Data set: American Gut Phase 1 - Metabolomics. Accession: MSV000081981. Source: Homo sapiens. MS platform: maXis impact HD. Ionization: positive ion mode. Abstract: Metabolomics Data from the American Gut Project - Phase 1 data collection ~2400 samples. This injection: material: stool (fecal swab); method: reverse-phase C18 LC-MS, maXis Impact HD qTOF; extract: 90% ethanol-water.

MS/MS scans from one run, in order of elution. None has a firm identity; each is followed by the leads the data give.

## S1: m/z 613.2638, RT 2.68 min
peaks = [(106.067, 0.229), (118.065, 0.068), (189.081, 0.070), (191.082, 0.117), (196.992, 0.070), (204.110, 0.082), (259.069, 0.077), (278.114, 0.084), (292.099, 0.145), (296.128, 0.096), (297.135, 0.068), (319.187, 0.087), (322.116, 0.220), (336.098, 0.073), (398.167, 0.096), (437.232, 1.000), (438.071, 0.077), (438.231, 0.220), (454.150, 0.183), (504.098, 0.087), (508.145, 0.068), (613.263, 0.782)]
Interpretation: Precursor loses C6H8O6 to 437.232. Low-mass fragments fit 118.065 C8H8N+. No formula scored well. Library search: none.

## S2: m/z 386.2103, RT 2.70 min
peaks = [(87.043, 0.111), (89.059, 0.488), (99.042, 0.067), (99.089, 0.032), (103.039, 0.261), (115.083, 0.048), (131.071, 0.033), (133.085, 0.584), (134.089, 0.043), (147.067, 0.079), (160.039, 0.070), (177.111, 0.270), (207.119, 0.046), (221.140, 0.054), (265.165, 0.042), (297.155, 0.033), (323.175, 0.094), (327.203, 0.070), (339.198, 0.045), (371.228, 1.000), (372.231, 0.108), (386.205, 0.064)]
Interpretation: Probably not a sample metabolite as such: magnesium adduct ion, MgC13H34N2O9+. This scan alone may not settle the call.

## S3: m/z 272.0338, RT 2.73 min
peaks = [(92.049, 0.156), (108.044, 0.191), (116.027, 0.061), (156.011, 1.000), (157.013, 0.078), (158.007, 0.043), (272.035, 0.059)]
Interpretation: [M+H]+ of C9H10N4O2S2; best candidate, uncertain: sulfamethizole, Cc1nnc(NS(=O)(=O)c2ccc(N)cc2)s1. What was isolated is the M+1 isotope of that ion.

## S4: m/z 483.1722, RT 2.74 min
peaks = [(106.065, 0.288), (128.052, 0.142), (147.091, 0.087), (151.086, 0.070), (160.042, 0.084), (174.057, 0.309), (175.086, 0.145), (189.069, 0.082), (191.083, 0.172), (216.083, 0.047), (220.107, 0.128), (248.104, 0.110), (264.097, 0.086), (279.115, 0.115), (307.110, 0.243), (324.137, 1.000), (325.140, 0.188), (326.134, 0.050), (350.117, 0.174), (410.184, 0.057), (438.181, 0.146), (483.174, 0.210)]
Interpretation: Low-mass fragments fit 147.091 C9H11N2+, 106.065 C7H8N+. No formula scored well. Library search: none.

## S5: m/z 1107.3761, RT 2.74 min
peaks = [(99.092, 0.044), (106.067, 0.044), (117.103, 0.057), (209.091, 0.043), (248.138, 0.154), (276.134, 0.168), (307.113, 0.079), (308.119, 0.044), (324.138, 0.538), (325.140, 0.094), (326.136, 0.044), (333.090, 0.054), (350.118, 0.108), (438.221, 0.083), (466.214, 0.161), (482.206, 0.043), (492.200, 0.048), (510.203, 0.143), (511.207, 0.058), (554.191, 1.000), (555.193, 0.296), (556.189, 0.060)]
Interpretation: Best ion formula, uncertain: C46H63N10O18S2+. Another ion of the same compound would help confirm this. Much of the strong signal is not assigned to this ion.

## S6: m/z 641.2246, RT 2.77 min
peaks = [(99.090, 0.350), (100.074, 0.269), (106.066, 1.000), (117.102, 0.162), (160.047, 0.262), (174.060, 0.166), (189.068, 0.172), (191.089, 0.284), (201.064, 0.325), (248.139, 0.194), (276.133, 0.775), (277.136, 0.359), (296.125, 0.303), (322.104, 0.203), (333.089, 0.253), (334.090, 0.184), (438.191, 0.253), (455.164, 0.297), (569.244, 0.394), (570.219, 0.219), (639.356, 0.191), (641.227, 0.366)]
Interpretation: Low-mass fragments fit 117.102 C5H13N2O+, 106.066 C7H8N+. No formula scored well. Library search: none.

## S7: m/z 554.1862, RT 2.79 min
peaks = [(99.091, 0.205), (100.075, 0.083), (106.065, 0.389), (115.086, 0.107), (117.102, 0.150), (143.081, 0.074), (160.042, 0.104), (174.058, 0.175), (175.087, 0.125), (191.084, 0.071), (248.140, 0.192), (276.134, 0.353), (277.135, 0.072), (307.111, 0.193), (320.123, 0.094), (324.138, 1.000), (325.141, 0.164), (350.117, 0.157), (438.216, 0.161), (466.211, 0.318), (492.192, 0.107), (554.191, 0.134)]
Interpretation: Low-mass fragments fit 143.081 C6H11N2O2+, 117.102 C5H13N2O+, 106.065 C7H8N+, 99.091 C5H11N2+. No formula scored well. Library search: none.

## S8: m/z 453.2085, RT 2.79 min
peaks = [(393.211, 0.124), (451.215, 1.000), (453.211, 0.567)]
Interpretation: Best ion formula, uncertain: C18H38KO10+. Another ion of the same compound would help confirm this. Much of the strong signal is not assigned to this ion.

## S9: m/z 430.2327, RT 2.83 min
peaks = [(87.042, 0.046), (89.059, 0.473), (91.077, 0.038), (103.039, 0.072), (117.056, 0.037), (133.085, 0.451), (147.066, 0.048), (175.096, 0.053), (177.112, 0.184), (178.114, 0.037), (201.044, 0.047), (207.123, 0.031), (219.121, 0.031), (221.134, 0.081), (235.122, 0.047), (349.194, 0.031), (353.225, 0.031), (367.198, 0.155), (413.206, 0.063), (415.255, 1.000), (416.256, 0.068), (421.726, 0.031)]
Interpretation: Low-mass fragments fit 103.039 C4H7O3+, 89.059 C4H9O2+. Often a marker: 89.059 (polyethylene glycol unit); isomers are possible. No formula scored well. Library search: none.

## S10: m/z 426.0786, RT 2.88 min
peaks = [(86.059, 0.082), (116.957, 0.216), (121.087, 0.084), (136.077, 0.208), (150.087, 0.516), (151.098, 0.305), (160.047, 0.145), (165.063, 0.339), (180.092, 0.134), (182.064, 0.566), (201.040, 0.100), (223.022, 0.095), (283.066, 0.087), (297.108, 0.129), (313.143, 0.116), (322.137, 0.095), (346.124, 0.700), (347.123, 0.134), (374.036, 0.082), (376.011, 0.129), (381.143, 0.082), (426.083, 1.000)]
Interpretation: Low-mass fragments fit 86.059 C4H8NO+. No formula scored well. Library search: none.

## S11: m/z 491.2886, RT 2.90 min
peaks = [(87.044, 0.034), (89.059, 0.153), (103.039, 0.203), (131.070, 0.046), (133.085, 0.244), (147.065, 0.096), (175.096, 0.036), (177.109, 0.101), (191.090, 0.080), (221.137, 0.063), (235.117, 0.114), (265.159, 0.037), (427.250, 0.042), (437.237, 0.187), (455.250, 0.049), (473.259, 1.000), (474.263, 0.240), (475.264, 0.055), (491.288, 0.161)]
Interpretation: Low-mass fragments fit 103.039 C4H7O3+, 89.059 C4H9O2+. Often a marker: 89.059 (polyethylene glycol unit); isomers are possible. No formula scored well. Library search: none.

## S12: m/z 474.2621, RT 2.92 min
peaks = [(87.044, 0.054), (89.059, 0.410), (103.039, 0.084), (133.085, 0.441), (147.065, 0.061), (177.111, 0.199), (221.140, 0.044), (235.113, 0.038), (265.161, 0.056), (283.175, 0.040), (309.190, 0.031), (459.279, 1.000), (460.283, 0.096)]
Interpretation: Low-mass fragments fit 103.039 C4H7O3+, 89.059 C4H9O2+, 87.044 C4H7O2+. Often a marker: 89.059 (polyethylene glycol unit); isomers are possible. No formula scored well. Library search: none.

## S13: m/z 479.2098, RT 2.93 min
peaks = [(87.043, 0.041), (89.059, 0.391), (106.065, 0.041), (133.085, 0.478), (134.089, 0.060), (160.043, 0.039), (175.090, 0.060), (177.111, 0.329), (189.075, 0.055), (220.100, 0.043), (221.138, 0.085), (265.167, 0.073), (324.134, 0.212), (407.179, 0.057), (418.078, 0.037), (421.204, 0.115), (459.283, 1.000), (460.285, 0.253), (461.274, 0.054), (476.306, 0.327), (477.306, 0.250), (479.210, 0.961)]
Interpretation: Best ion formula, uncertain: C19H36NaO12+.

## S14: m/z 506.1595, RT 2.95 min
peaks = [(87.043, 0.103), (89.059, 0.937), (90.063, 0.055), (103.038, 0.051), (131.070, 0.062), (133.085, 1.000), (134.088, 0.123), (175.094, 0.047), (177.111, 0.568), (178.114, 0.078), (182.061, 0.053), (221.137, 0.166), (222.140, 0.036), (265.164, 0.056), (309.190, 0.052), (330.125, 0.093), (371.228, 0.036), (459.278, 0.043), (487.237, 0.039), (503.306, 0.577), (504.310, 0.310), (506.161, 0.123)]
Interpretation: Low-mass fragments fit 131.070 C6H11O3+, 89.059 C4H9O2+, 87.043 C4H7O2+. Often a marker: 89.059 (polyethylene glycol unit); isomers are possible. No formula scored well. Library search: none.

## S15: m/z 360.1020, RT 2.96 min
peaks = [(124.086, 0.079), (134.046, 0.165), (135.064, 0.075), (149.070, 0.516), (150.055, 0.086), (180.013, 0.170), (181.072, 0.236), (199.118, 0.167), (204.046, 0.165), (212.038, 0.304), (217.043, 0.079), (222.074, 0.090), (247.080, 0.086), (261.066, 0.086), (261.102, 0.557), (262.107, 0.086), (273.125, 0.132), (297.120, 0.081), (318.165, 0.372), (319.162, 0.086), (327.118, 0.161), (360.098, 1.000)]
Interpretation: Low-mass fragments fit 124.086 C6H10N3+. No formula scored well. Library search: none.

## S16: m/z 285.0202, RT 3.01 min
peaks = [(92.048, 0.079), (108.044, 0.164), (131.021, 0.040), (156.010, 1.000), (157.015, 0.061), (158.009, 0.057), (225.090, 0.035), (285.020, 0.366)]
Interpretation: [M+H]+ of C10H9ClN4O2S; best candidate, uncertain: Sulfachloropyridazine, Nc1ccc(S(=O)(=O)Nc2ccc(Cl)nn2)cc1. Class: Benzene and substituted derivatives. This scan alone may not settle the call.
Fragment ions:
  108.044 = C6H6NO+ (loss of C4H4ClN3OS)
  156.010 = C6H6NO2S+ (loss of C4H4ClN3)
  285.020 = C10H10ClN4O2S+ (precursor)
Candidates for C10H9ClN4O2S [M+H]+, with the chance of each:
  Sulfachloropyridazine, Nc1ccc(S(=O)(=O)Nc2ccc(Cl)nn2)cc1, p=0.52
  Sulfaclozine, Nc1ccc(S(=O)(=O)Nc2cncc(Cl)n2)cc1, p=0.21
  none of these, p=0.27

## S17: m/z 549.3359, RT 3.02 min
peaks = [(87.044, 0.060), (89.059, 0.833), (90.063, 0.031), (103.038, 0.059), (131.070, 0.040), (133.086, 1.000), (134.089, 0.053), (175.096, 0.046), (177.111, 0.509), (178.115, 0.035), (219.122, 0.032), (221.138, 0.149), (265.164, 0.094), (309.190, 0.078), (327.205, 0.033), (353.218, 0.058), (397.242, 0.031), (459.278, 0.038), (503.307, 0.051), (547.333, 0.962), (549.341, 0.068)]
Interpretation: Low-mass fragments fit 133.086 C6H13O3+, 103.038 C4H7O3+, 89.059 C4H9O2+, 87.044 C4H7O2+. Often a marker: 133.086 (polyethylene glycol unit), 89.059 (polyethylene glycol unit); isomers are possible. No formula scored well. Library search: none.

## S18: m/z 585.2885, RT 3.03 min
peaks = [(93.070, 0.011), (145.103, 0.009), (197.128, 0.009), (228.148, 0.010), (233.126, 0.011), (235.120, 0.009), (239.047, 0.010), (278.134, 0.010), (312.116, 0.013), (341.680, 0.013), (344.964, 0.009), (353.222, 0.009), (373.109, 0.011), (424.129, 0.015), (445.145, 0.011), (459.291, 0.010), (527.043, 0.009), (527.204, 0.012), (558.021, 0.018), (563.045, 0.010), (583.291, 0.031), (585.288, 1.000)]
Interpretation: Best ion formula, uncertain: C24H50KO13+. This scan alone may not settle the call.

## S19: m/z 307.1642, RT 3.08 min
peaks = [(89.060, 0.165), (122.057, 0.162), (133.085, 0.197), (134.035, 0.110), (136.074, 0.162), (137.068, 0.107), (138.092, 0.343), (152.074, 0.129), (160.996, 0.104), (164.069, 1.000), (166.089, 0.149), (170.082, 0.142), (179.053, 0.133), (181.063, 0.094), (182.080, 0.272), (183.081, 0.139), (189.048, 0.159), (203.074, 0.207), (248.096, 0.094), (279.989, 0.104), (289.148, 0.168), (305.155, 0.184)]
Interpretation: Best ion formula, uncertain: C16H23N2O4+. This scan alone may not settle the call.

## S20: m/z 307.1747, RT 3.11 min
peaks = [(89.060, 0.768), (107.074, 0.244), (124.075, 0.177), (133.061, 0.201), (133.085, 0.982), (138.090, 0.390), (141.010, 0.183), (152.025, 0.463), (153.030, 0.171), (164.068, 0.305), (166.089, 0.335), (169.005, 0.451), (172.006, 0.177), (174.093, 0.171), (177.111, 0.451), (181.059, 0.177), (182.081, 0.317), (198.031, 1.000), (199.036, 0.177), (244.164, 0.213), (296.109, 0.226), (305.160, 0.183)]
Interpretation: Best ion formula, uncertain: C14H27O7+. Another ion of the same compound would help confirm this. Much of the strong signal is not assigned to this ion.

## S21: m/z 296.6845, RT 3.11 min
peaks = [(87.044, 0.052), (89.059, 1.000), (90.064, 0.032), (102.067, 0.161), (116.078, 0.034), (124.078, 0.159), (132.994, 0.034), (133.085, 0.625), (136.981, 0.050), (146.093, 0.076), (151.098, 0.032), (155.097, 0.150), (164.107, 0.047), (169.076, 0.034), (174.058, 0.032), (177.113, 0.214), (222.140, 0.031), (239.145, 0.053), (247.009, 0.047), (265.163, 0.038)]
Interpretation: Low-mass fragments fit 89.059 C4H9O2+, 87.044 C4H7O2+. Often a marker: 89.059 (polyethylene glycol unit); isomers are possible. No formula scored well. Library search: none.

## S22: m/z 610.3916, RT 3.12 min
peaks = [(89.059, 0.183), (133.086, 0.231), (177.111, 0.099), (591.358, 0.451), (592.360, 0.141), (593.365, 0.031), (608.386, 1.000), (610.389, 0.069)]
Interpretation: Low-mass fragments fit 133.086 C6H13O3+, 89.059 C4H9O2+. Often a marker: 133.086 (polyethylene glycol unit), 89.059 (polyethylene glycol unit); isomers are possible. No formula scored well. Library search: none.
